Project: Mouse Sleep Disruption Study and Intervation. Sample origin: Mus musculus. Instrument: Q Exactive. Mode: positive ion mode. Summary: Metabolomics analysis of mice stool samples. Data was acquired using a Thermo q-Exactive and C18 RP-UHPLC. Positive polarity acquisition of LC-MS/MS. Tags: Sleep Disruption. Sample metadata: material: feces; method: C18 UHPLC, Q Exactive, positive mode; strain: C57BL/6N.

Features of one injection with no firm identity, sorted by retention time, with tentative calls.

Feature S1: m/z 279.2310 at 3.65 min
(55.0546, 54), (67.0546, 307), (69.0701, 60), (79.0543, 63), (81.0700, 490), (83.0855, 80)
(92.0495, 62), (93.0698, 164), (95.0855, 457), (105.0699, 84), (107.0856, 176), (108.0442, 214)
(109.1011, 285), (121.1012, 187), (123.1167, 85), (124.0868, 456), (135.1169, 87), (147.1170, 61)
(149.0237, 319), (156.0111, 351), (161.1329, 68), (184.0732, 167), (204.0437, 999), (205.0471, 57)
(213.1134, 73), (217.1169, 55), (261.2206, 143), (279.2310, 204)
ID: Ion formula C18H31O2+; adduct and structure open.

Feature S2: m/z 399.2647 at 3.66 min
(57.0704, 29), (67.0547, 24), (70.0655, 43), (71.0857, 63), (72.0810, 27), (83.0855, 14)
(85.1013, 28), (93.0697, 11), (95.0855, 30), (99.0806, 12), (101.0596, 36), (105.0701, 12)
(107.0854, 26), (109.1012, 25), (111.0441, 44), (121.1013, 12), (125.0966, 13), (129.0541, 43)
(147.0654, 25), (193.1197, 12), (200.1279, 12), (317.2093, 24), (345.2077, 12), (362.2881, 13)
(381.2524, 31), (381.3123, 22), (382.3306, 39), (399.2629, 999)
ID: Ion formula probably C22H36N2NaO3+. This ion alone may not settle the call.
Peak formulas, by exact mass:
57.0704: C4H9+
67.0547: C5H7+
70.0655: C4H8N+
71.0857: C5H11+
72.0810: C4H10N+
83.0855: C6H11+
85.1013: C6H13+
93.0697: C7H9+
95.0855: C7H11+
99.0806: C6H11O+
101.0596: C5H9O2+
105.0701: C8H9+
107.0854: C8H11+
109.1012: C8H13+
111.0441: C6H7O2+
125.0966: C8H13O+
129.0541: C6H9O3+
193.1197: C10H18NaO2+
200.1279: C10H18NO3+ (C12H18NNa lost)
381.2524: C22H34N2NaO2+ (H2O lost)
399.2629: precursor

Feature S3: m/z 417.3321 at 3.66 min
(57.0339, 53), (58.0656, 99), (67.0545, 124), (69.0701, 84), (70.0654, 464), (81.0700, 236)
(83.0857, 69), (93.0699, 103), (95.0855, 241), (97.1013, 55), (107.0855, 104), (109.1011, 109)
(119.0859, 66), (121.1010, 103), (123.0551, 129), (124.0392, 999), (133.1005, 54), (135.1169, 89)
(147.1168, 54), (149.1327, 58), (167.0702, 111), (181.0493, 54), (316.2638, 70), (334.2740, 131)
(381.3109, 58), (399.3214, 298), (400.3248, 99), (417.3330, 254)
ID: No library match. Formula: undetermined. Losses from the precursor: H2O to 399.3214. Fragments with one fitting formula: 149.1327 C11H17+, 147.1168 C11H15+, 135.1169 C10H15+, 119.0859 C9H11+, 109.1011 C8H13+, 107.0855 C8H11+, 97.1013 C7H13+, 95.0855 C7H11+, 93.0699 C7H9+, 83.0857 C6H11+, 81.0700 C6H9+, 70.0654 C4H8N+, 69.0701 C5H9+, 67.0545 C5H7+, 58.0656 C3H8N+, 57.0339 C3H5O+. Commonly read as 70.0654 (proline immonium), though other structures fit.

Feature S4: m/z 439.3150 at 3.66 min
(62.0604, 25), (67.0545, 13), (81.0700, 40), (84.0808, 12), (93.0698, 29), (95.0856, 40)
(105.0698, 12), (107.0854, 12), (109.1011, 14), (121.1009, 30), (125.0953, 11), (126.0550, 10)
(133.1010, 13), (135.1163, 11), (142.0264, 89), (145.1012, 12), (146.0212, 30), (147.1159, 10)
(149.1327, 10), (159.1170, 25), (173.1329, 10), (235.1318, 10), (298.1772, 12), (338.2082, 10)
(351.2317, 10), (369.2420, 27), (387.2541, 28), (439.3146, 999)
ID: Ion formula probably C24H43N2O5+. This ion alone may not settle the call.
Peak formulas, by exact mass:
62.0604: C2H8NO+
67.0545: C5H7+
81.0700: C6H9+
84.0808: C5H10N+
93.0698: C7H9+
95.0856: C7H11+
105.0698: C8H9+
107.0854: C8H11+
109.1011: C8H13+
125.0953: C8H13O+
126.0550: C6H8NO2+
133.1010: C10H13+
135.1163: C10H15+
145.1012: C11H13+
147.1159: C11H15+
149.1327: C11H17+
159.1170: C12H15+
173.1329: C13H17+
235.1318: C14H19O3+
439.3146: precursor

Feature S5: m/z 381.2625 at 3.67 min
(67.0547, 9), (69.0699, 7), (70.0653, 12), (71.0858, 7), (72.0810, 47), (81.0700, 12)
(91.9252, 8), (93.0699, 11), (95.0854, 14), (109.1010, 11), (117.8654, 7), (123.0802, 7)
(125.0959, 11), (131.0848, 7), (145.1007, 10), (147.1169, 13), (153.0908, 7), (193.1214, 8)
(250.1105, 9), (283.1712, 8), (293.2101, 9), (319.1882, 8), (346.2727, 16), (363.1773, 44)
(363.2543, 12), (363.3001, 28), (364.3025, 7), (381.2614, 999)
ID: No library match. Formula: undetermined. Losses from the precursor: H2O to 363.2543. Fragments with one fitting formula: 147.1169 C11H15+, 145.1007 C11H13+, 109.1010 C8H13+, 95.0854 C7H11+, 93.0699 C7H9+, 81.0700 C6H9+, 72.0810 C4H10N+, 71.0858 C5H11+, 70.0653 C4H8N+, 69.0699 C5H9+, 67.0547 C5H7+. Commonly read as 70.0653 (proline immonium), though other structures fit.

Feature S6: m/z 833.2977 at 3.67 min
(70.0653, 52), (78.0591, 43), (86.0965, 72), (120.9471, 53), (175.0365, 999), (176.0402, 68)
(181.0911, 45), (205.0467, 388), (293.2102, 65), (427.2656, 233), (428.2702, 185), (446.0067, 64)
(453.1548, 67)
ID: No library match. Formula: undetermined. Fragments with one fitting formula: 86.0965 C5H12N+, 70.0653 C4H8N+.

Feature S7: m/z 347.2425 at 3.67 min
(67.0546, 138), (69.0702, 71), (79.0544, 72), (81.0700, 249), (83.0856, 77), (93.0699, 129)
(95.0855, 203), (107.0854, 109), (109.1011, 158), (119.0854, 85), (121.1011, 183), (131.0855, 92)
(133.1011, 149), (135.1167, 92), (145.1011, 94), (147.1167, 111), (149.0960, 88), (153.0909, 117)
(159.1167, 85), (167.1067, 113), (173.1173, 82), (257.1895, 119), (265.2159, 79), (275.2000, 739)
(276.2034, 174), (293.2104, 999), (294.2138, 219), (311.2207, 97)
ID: Likely formula C18H34O6 ([M+H]+, ion C18H35O6+). Class: Fatty Acyls.
Peak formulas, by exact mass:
67.0546: C5H7+
69.0702: C5H9+
79.0544: C6H7+
81.0700: C6H9+
83.0856: C6H11+
93.0699: C7H9+
95.0855: C7H11+
107.0854: C8H11+
109.1011: C8H13+
119.0854: C9H11+
131.0855: C10H11+
133.1011: C10H13+
135.1167: C10H15+
145.1011: C11H13+
147.1167: C11H15+
149.0960: C10H13O+ (C8H22O5 lost)
153.0909: C9H13O2+ (C9H22O4 lost)
159.1167: C12H15+ (C6H20O6 lost)
167.1067: C10H15O2+ (C8H20O4 lost)
173.1173: C9H17O3+ (C9H18O3 lost)
257.1895: C18H25O+ (H10O5 lost)
265.2159: C17H29O2+ (CH6O4 lost)
275.2000: C18H27O2+ (H8O4 lost)
293.2104: C18H29O3+ (3 H2O lost)
311.2207: C18H31O4+ (2 H2O lost)
Chance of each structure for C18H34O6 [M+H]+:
30% Phloionic acid, O=C(O)CCCCCCCC(O)C(O)CCCCCCCC(=O)O
70% something else

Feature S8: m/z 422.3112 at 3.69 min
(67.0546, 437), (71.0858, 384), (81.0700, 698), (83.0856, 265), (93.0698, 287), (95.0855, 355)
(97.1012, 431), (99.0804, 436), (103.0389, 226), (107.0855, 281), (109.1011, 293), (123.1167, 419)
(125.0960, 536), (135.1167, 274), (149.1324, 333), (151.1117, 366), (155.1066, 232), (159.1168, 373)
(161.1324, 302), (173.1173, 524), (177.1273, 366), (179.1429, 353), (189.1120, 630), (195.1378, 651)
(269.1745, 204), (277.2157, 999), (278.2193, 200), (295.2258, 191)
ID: Likely the lipid MG 18:1;O3 (C21H40O7, [M+NH4]+).
Peak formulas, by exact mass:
67.0546: C5H7+
71.0858: C5H11+
81.0700: C6H9+
83.0856: C6H11+
93.0698: C7H9+
95.0855: C7H11+
97.1012: C7H13+
99.0804: C6H11O+
103.0389: C4H7O3+
107.0855: C8H11+
109.1011: C8H13+
123.1167: C9H15+
125.0960: C8H13O+
135.1167: C10H15+
149.1324: C11H17+
151.1117: C10H15O+
155.1066: C9H15O2+
159.1168: C12H15+
161.1324: C12H17+
173.1173: C9H17O3+
177.1273: C12H17O+
179.1429: C12H19O+
189.1120: C9H17O4+
195.1378: C12H19O2+
277.2157: C18H29O2+ (C3H15NO5 lost)
295.2258: C18H31O3+ (C3H13NO4 lost)

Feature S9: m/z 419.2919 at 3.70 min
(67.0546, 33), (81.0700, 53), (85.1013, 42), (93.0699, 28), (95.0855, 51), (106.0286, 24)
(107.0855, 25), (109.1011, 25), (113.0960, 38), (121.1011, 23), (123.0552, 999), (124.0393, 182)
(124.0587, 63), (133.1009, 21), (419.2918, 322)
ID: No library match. Ranked ion formulas (unconfirmed): C24H39N2O4+ 0.15. Fragments with one fitting formula: 95.0855 C7H11+, 81.0700 C6H9+.

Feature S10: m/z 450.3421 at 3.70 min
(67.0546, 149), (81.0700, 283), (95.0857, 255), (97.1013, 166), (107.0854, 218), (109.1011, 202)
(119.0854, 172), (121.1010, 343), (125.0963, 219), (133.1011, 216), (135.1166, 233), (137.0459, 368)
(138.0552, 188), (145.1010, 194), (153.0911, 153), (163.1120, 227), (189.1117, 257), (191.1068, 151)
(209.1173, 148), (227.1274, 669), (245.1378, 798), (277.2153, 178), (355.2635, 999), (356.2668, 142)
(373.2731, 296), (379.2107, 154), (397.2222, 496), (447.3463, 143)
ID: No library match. Formula: undetermined. Fragments with one fitting formula: 145.1010 C11H13+, 135.1166 C10H15+, 133.1011 C10H13+, 119.0854 C9H11+, 109.1011 C8H13+, 107.0854 C8H11+, 97.1013 C7H13+, 95.0857 C7H11+, 81.0700 C6H9+, 67.0546 C5H7+.

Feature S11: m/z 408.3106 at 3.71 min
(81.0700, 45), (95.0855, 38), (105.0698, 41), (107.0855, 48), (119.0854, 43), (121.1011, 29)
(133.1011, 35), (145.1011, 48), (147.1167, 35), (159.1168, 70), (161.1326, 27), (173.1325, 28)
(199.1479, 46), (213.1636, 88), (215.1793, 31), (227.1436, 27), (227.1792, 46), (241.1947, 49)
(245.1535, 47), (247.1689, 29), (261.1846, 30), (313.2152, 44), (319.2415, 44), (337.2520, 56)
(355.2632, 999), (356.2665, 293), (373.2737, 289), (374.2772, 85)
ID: Tentatively 7alpha-hydroxy-3-oxo-5beta-cholan-24-oate, CC(CCC(=O)O)C1CCC2C3C(O)CC4CC(=O)CCC4(C)C3CCC12C or a related isomer (C24H38O4, [M+NH4]+). Class: Steroids and steroid derivatives.
Peak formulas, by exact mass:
81.0700: C6H9+
105.0698: C8H9+
107.0855: C8H11+
119.0854: C9H11+
145.1011: C11H13+
159.1168: C12H15+
199.1479: C15H19+
213.1636: C16H21+ (C8H21NO4 lost)
313.2152: C21H29O2+ (C3H13NO2 lost)
319.2415: C24H31+ (H11NO4 lost)
337.2520: C24H33O+ (H9NO3 lost)
355.2632: C24H35O2+ (2 H2O + NH3 lost)
373.2737: C24H37O3+ (H2O + NH3 lost)
Chance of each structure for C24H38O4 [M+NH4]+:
30% Apocholic acid, CC(CCC(=O)O)C1CCC2=C3CCC4CC(O)CCC4(C)C3CC(O)C21C
12% 7alpha-hydroxy-3-oxo-5beta-cholan-24-oate, CC(CCC(=O)O)C1CCC2C3C(O)CC4CC(=O)CCC4(C)C3CCC12C
58% something else

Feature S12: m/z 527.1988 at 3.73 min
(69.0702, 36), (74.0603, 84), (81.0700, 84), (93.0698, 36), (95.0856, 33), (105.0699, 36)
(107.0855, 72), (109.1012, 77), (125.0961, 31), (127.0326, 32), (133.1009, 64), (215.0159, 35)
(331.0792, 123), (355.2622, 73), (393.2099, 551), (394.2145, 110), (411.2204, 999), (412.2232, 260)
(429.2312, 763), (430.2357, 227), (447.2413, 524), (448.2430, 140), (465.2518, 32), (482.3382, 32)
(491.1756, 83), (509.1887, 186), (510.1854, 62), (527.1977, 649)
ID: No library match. Formula: undetermined. Losses from the precursor: H2O to 509.1887, SO3 to 447.2413. Fragments with one fitting formula: 133.1009 C10H13+, 109.1012 C8H13+, 107.0855 C8H11+, 81.0700 C6H9+, 74.0603 C3H8NO+.

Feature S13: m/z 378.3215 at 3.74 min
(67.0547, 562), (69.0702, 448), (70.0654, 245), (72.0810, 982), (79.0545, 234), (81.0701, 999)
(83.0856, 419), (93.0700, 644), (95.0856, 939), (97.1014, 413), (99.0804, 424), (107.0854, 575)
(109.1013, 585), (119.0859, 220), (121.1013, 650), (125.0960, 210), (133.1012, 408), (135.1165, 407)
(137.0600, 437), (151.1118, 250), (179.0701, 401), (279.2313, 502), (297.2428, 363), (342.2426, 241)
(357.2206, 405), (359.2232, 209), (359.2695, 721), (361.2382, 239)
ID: Ion formula probably C20H44NO5+. This scan alone may not settle the call.
Peak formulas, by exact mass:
67.0547: C5H7+
69.0702: C5H9+
79.0545: C6H7+
81.0701: C6H9+
83.0856: C6H11+
93.0700: C7H9+
95.0856: C7H11+
97.1014: C7H13+
99.0804: C6H11O+
107.0854: C8H11+
109.1013: C8H13+
119.0859: C9H11+
125.0960: C8H13O+
133.1012: C10H13+
135.1165: C10H15+
137.0600: C8H9O2+
151.1118: C10H15O+
279.2313: C18H31O2+ (C2H13NO3 lost)
297.2428: C18H33O3+ (C2H11NO2 lost)

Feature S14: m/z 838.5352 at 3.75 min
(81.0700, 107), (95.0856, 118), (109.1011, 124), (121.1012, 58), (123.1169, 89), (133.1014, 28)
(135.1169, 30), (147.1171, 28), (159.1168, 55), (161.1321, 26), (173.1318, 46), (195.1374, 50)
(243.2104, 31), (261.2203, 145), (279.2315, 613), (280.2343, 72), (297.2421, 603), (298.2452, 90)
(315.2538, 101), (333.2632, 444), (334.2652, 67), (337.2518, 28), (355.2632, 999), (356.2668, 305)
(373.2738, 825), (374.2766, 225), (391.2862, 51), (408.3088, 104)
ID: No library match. Formula: undetermined. Fragments with one fitting formula: 159.1168 C12H15+, 123.1169 C9H15+, 109.1011 C8H13+, 95.0856 C7H11+, 81.0700 C6H9+.

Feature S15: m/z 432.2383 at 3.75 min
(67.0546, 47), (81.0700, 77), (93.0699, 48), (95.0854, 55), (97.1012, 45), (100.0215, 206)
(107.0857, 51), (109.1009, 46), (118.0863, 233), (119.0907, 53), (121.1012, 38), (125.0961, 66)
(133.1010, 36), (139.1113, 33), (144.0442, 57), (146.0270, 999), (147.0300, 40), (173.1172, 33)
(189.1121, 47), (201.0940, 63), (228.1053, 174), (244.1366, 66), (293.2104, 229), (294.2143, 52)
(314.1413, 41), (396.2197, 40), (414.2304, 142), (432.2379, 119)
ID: Ion formula probably C21H38NO6S+. This scan alone may not settle the call.
Peak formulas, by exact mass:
67.0546: C5H7+
81.0700: C6H9+
93.0699: C7H9+
95.0854: C7H11+
97.1012: C7H13+
100.0215: C4H6NS+
107.0857: C8H11+
109.1009: C8H13+
118.0863: C5H12NO2+
125.0961: C8H13O+
144.0442: C9H6NO+
146.0270: C5H8NO2S+
189.1121: C9H17O4+
201.0940: C10H17O2S+
228.1053: C11H18NO2S+
244.1366: C12H22NO2S+ (C9H16O4 lost)
293.2104: C18H29O3+ (C3H9NO3S lost)
314.1413: C15H24NO4S+ (C6H14O2 lost)
414.2304: C21H36NO5S+ (H2O lost)
432.2379: precursor

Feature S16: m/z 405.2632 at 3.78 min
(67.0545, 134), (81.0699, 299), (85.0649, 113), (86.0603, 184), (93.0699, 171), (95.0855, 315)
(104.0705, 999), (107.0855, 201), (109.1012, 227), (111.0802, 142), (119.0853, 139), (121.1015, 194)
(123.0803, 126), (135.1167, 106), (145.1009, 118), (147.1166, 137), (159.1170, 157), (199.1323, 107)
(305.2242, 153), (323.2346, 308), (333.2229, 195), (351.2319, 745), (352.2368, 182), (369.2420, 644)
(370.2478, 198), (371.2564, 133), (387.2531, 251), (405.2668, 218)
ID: Ion formula C24H37O5+; adduct and structure open.
Peak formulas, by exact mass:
67.0545: C5H7+
81.0699: C6H9+
85.0649: C5H9O+
93.0699: C7H9+
95.0855: C7H11+
107.0855: C8H11+
109.1012: C8H13+
111.0802: C7H11O+
119.0853: C9H11+
123.0803: C8H11O+
135.1167: C10H15+
145.1009: C11H13+
147.1166: C11H15+
159.1170: C12H15+
199.1323: C11H19O3+
305.2242: C23H29+ (CH8O5 lost)
323.2346: C23H31O+ (CH6O4 lost)
333.2229: C24H29O+ (H8O4 lost)
351.2319: C24H31O2+ (3 H2O lost)
369.2420: C24H33O3+ (2 H2O lost)
387.2531: C24H35O4+ (H2O lost)
405.2668: precursor

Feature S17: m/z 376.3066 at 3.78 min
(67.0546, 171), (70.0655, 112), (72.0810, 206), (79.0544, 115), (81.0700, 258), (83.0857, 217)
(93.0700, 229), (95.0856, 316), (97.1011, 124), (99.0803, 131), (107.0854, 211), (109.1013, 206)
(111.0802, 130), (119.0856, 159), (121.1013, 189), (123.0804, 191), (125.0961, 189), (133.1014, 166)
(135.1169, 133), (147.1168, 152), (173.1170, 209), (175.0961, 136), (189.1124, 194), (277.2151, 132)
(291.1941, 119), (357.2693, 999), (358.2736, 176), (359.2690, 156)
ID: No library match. Formula: undetermined. Fragments with one fitting formula: 147.1168 C11H15+, 135.1169 C10H15+, 133.1014 C10H13+, 119.0856 C9H11+, 109.1013 C8H13+, 107.0854 C8H11+, 97.1011 C7H13+, 95.0856 C7H11+, 93.0700 C7H9+, 83.0857 C6H11+, 81.0700 C6H9+, 79.0544 C6H7+, 72.0810 C4H10N+, 70.0655 C4H8N+, 67.0546 C5H7+.

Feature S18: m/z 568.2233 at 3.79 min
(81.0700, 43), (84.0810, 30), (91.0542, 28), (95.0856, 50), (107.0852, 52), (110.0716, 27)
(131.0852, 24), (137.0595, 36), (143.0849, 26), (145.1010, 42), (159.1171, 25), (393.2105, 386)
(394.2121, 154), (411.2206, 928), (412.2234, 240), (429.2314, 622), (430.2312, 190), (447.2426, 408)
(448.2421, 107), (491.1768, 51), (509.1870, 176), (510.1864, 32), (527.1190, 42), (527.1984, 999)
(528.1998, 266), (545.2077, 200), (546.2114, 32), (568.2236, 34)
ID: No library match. Formula: undetermined. Fragments with one fitting formula: 107.0852 C8H11+, 95.0856 C7H11+.

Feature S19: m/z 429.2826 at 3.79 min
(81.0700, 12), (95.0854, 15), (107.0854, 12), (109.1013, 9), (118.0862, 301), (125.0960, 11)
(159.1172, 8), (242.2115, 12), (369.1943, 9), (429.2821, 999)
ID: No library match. Formula: undetermined. Fragments with one fitting formula: 118.0862 C5H12NO2+, 95.0854 C7H11+.
